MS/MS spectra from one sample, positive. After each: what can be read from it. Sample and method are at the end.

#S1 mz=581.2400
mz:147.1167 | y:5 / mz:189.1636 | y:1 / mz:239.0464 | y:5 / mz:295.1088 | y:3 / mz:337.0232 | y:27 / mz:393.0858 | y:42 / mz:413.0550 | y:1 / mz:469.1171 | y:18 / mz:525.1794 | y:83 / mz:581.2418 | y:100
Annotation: Mass differences fit C4H8 to 525.1794. Small ions: 147.1167 C11H15+. Tentative formulas, best first: C29H43O8P2+, score 0.20. Retention time: 476 s.

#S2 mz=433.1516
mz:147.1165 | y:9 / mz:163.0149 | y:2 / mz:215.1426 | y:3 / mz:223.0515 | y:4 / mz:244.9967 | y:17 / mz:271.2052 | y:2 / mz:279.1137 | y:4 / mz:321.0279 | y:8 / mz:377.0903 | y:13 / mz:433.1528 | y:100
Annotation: Mass differences fit C4H8 to 377.0903. Small ions: 147.1165 C11H15+. Tentative formulas, best first: C19H31O7P2+, score 0.44; C24H27NaO4P+, score 0.15. Retention time: 449 s.

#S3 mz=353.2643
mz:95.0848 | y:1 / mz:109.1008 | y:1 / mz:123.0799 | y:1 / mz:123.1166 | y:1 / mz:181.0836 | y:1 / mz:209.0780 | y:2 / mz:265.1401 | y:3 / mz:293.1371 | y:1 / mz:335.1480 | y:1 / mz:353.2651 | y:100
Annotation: Small ions: 123.1166 C9H15+, 123.0799 C8H11O+, 109.1008 C8H13+, 95.0848 C7H11+. Retention time: 568 s.

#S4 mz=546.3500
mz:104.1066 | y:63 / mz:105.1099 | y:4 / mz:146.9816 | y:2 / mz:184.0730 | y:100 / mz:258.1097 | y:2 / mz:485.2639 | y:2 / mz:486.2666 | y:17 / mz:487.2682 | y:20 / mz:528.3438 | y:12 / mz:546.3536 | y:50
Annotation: A weak lead: LPC 20:3, C28H52NO7P, [M+H]+. Retention time: 451 s.
Peaks:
  m/z 104.1066 C5H14NO+
  m/z 184.0730 C5H15NO4P+
  m/z 528.3438 C28H51NO6P+
  m/z 546.3536 precursor

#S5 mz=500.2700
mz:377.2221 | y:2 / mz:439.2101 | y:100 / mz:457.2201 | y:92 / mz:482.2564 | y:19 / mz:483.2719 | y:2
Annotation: The ion is C23H44NNaO7P+. A better scan would help confirm this. Retention time: 417 s.

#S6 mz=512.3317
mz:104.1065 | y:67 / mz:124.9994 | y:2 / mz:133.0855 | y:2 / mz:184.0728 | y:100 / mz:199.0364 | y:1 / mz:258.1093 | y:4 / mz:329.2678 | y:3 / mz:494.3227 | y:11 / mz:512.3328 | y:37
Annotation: A weak lead: LPC 16:0;O, C24H50NO8P, [M+H]+. Retention time: 395 s.
Peaks:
  m/z 104.1065 C5H14NO+
  m/z 184.0728 C5H15NO4P+
  m/z 494.3227 C24H49NO7P+
  m/z 512.3328 precursor

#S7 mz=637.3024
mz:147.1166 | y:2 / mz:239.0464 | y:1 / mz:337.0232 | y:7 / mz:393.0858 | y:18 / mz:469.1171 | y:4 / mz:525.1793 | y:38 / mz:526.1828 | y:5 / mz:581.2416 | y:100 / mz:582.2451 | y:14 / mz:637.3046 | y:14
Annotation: Ion formula probably C33H51O8P2+. Retention time: 461 s.
Structure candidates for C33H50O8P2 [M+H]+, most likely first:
  CC(C)(C)c1ccc(OP2(=O)OCC3(CO2)COP(=O)(Oc2ccc(C(C)(C)C)cc2C(C)(C)C)OC3)c(C(C)(C)C)c1: 47%
  not listed: 53%
Peaks:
  m/z 337.0232 C11H15O8P2+
  m/z 393.0858 C15H23O8P2+
  m/z 469.1171 C21H27O8P2+
  m/z 525.1793 C25H35O8P2+
  m/z 581.2416 C29H43O8P2+
  m/z 637.3046 precursor

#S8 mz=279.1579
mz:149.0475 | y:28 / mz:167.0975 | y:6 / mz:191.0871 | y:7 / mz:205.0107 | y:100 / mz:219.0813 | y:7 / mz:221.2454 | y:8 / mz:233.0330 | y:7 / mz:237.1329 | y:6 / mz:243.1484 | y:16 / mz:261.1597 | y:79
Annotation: The ion is C16H23O4+. A better scan would help confirm this. Some main peaks are unassigned, so the spectrum may be mixed. Retention time: 366 s.

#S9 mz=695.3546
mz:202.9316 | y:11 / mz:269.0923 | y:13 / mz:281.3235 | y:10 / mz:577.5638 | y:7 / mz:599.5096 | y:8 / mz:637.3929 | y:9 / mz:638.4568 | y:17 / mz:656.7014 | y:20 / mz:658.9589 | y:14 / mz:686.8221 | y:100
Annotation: Ion formula probably C35H57N2O8P2+. Another ion of the same compound would help confirm this. Some main peaks are unassigned, so the spectrum may be mixed. Retention time: 472 s.

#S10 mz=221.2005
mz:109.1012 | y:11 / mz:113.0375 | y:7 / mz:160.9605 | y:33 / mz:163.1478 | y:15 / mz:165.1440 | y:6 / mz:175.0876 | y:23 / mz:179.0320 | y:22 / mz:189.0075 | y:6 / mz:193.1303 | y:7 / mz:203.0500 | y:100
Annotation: Small ions: 163.1478 C12H19+, 109.1012 C8H13+. Retention time: 533 s.

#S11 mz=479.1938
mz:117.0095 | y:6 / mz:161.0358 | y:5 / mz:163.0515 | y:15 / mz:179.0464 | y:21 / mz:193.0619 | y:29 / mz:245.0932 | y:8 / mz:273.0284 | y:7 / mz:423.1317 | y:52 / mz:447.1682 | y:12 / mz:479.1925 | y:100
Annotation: Ion formula probably C21H37O8P2+. Retention time: 367 s.
Peaks:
  m/z 161.0358 C6H10O3P+
  m/z 163.0515 C6H12O3P+
  m/z 179.0464 C6H12O4P+
  m/z 193.0619 C7H14O4P+
  m/z 245.0932 C11H18O4P+
  m/z 273.0284 C7H15O7P2+
  m/z 423.1317 C17H29O8P2+
  m/z 447.1682 C20H33O7P2+
  m/z 479.1925 precursor

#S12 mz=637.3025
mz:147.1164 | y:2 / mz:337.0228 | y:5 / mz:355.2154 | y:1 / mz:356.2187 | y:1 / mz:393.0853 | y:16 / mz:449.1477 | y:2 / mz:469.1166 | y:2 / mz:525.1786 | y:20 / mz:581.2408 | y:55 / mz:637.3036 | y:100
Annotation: Mass differences fit C4H8 to 581.2408. Tentative formulas, best first: C29H49O15+, score 0.68; C33H51O8P2+, score 0.27. The first would be C29H48O15 as [M+H]+. Assuming C29H49O15+: fragment formulas: 581.2408 C25H41O15+, 525.1786 C21H33O15+, 469.1166 C17H25O15+, 449.1477 C15H29O15+, 393.0853 C11H21O15+, 337.0228 C7H13O15+. Retention time: 576 s.

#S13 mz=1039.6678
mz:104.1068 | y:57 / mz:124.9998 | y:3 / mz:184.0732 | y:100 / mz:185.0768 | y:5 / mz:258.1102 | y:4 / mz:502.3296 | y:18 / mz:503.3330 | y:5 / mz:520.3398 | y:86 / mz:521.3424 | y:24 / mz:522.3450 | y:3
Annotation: Ion formula probably C52H101N2O14P2+. Retention time: 401 s.
Peaks:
  m/z 104.1068 C5H14NO+
  m/z 184.0732 C5H15NO4P+
  m/z 502.3296 C33H44NO3+

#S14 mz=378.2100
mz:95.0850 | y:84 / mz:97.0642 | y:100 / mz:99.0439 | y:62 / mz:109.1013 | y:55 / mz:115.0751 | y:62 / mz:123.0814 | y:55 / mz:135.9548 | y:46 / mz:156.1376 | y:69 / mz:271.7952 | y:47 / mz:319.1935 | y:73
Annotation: Ion formula probably C17H32NO8+. The call may need more than this one scan. Retention time: 520 s.
Peaks:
  m/z 95.0850 C7H11+
  m/z 97.0642 C6H9O+
  m/z 99.0439 C5H7O2+
  m/z 109.1013 C8H13+
  m/z 115.0751 C6H11O2+
  m/z 156.1376 C9H18NO+

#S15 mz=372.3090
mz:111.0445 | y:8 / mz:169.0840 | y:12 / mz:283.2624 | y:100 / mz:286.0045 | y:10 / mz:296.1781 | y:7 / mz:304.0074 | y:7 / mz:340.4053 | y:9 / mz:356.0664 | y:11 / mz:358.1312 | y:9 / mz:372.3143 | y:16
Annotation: Ion formula probably C21H42NO4+. A better scan would help confirm this. Retention time: 507 s.
Peaks:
  m/z 111.0445 C6H7O2+
  m/z 283.2624 C18H35O2+

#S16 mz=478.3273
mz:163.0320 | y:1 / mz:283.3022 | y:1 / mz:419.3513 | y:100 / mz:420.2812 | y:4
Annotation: The ion is C24H49NO6P+. A better scan would help confirm this. Retention time: 442 s.

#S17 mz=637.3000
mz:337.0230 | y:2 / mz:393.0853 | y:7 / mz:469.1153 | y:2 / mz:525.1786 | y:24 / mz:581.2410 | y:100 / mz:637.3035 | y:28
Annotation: Tentatively CC(C)(C)c1ccc(OP2(=O)OCC3(CO2)COP(=O)(Oc2ccc(C(C)(C)C)cc2C(C)(C)C)OC3)c(C(C)(C)C)c1 (C33H50O8P2, [M+H]+). A better scan would help confirm this. Retention time: 521 s.
Structure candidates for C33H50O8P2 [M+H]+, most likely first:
  CC(C)(C)c1ccc(OP2(=O)OCC3(CO2)COP(=O)(Oc2ccc(C(C)(C)C)cc2C(C)(C)C)OC3)c(C(C)(C)C)c1: 51%
  not listed: 49%
Peaks:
  m/z 393.0853 C15H23O8P2+
  m/z 525.1786 C25H35O8P2+
  m/z 581.2410 C29H43O8P2+
  m/z 637.3035 precursor

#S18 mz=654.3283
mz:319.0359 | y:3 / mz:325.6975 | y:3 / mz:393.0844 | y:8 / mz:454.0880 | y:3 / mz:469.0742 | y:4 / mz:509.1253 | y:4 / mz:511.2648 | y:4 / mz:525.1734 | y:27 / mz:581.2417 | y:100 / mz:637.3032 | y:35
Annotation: C33H54NO8P2+; most likely C33H50O8P2 as [M+NH4]+. No structure assigned. A better scan would help confirm this. Retention time: 472 s.
Structure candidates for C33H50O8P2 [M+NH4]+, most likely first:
  CC(C)(C)c1ccc(OP2(=O)OCC3(CO2)COP(=O)(Oc2ccc(C(C)(C)C)cc2C(C)(C)C)OC3)c(C(C)(C)C)c1: 28%
  not listed: 72%
Peaks:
  m/z 393.0844 C15H23O8P2+
  m/z 581.2417 C29H43O8P2+
  m/z 637.3032 C33H51O8P2+

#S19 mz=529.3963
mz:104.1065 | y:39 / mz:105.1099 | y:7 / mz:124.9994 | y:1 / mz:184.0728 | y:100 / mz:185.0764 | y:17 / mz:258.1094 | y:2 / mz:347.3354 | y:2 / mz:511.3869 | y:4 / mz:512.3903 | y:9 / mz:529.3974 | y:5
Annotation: Tentative formulas, best first: C32H53N2O4+, score 0.61; C25H58N2O7P+, score 0.14. Assuming C32H53N2O4+: fragments: 511.3869 C32H51N2O3+, 104.1065 C5H14NO+. Retention time: 456 s.

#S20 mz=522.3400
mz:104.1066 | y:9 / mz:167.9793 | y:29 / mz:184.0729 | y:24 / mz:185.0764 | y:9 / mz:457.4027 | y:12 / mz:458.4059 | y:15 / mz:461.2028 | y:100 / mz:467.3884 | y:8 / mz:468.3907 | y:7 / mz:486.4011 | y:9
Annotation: Ion formula probably C29H48NO7+. The call may need more than this one scan. Some main peaks are unassigned, so the spectrum may be mixed. Retention time: 417 s.

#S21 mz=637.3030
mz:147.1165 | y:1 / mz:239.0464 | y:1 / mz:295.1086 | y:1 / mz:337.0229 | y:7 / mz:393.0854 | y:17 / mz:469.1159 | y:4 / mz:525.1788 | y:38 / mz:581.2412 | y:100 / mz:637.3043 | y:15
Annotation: Ion formula probably C33H51O8P2+. Another ion of the same compound would help confirm this. Retention time: 487 s.
Peaks:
  m/z 337.0229 C11H15O8P2+
  m/z 393.0854 C15H23O8P2+
  m/z 469.1159 C21H27O8P2+
  m/z 525.1788 C25H35O8P2+
  m/z 581.2412 C29H43O8P2+
  m/z 637.3043 precursor

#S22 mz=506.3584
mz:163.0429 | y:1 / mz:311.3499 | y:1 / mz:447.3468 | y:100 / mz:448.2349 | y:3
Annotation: Lipid LPC O-18:2 (C26H52NO6P, [M+H]+); chains and positions are not fixed. A better scan would help confirm this. Retention time: 537 s.

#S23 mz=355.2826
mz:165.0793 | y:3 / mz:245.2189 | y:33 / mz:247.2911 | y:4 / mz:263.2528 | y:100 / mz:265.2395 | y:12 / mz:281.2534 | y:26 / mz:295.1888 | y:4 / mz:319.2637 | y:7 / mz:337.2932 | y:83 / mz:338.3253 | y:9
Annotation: The ion is C21H39O4+. A better scan would help confirm this. Some main peaks are unassigned, so the spectrum may be mixed. Retention time: 509 s.

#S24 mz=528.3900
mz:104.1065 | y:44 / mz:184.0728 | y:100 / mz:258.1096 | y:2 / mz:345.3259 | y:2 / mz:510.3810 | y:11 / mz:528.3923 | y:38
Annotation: Mass differences fit H2O to 510.3810. Small ions: 104.1065 C5H14NO+. Often a marker: 104.1065 (choline); isomers are possible. Tentative formulas, best first: C28H55N3O4P+, score 0.11. Retention time: 454 s.

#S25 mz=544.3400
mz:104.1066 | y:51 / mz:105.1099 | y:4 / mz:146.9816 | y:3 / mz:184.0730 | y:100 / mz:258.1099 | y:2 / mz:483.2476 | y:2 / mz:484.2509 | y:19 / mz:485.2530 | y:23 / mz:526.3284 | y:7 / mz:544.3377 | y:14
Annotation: Tentative formulas, best first: C35H46NO4+, score 0.65. Assuming C35H46NO4+: assigned ions: 526.3284 C35H44NO3+, 104.1066 C5H14NO+. Retention time: 407 s.

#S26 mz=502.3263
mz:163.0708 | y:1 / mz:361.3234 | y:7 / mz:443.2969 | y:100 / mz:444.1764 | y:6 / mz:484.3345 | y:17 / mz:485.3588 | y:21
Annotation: Ion formula probably C26H49NO6P+. A better scan would help confirm this. Some main peaks are unassigned, so the spectrum may be mixed. Retention time: 403 s.

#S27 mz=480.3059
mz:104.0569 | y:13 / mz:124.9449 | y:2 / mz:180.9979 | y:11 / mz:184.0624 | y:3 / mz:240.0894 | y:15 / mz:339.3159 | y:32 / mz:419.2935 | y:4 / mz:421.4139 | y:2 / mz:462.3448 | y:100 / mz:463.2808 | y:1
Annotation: Ion formula probably C23H47NO7P+. A better scan would help confirm this. Retention time: 475 s.

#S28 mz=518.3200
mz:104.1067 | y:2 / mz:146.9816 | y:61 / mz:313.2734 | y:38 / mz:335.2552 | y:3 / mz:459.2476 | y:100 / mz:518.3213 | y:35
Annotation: A weak lead: LPC 16:0, C24H50NO7P, [M+Na]+. Retention time: 424 s.
Peaks:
  m/z 146.9816 C2H5NaO4P+
  m/z 313.2734 C19H37O3+
  m/z 459.2476 C21H41NaO7P+
  m/z 518.3213 precursor

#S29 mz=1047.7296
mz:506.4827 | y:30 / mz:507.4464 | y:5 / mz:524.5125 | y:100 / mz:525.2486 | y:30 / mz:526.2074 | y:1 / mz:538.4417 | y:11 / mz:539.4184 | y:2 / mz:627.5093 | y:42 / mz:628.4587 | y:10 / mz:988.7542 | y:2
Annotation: Ion formula probably C52H109N2O14P2+. Some main peaks are unassigned, so the spectrum may be mixed. Retention time: 535 s.

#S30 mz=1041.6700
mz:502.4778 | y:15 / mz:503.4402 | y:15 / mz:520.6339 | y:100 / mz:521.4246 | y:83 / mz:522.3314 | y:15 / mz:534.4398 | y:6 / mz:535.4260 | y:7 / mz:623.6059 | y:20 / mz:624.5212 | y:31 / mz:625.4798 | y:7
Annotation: Ion formula probably C52H101N2O14P2+. The selected precursor is its M+2 isotope peak. Retention time: 406 s.

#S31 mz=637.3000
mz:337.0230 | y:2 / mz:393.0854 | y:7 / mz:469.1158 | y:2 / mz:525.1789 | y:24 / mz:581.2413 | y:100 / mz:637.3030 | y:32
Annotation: Tentatively CC(C)(C)c1ccc(OP2(=O)OCC3(CO2)COP(=O)(Oc2ccc(C(C)(C)C)cc2C(C)(C)C)OC3)c(C(C)(C)C)c1 (C33H50O8P2, [M+H]+). A better scan would help confirm this. Retention time: 509 s.
Structure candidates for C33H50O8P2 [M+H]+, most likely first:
  CC(C)(C)c1ccc(OP2(=O)OCC3(CO2)COP(=O)(Oc2ccc(C(C)(C)C)cc2C(C)(C)C)OC3)c(C(C)(C)C)c1: 58%
  not listed: 42%
Peaks:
  m/z 393.0854 C15H23O8P2+
  m/z 525.1789 C25H35O8P2+
  m/z 581.2413 C29H43O8P2+
  m/z 637.3030 precursor

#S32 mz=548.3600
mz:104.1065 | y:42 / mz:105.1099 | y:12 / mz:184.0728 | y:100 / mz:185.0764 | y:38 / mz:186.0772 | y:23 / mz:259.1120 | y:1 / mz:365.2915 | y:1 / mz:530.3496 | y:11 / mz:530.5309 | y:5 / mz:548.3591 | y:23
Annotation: A weak lead: LPC 20:3, C28H52NO7P, [M+H]+. The selected precursor is its M+2 isotope peak. Retention time: 430 s.

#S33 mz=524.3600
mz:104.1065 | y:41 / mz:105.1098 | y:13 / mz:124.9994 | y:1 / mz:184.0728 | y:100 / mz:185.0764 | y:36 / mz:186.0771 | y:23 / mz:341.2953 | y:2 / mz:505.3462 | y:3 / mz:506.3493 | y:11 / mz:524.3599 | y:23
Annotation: Ion formula probably C26H53NO7P+. The selected precursor is its M+2 isotope peak. Retention time: 457 s.

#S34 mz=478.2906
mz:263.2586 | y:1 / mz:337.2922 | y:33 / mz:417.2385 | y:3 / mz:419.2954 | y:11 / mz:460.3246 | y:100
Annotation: The ion is C23H45NO7P+. A better scan would help confirm this. Some main peaks are unassigned, so the spectrum may be mixed. Retention time: 422 s.

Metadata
Mass spectrometer: LTQ Velos ETD
Method: LC-MS/MS lipidomics, positive mode
Run type: pooled QC
Dataset: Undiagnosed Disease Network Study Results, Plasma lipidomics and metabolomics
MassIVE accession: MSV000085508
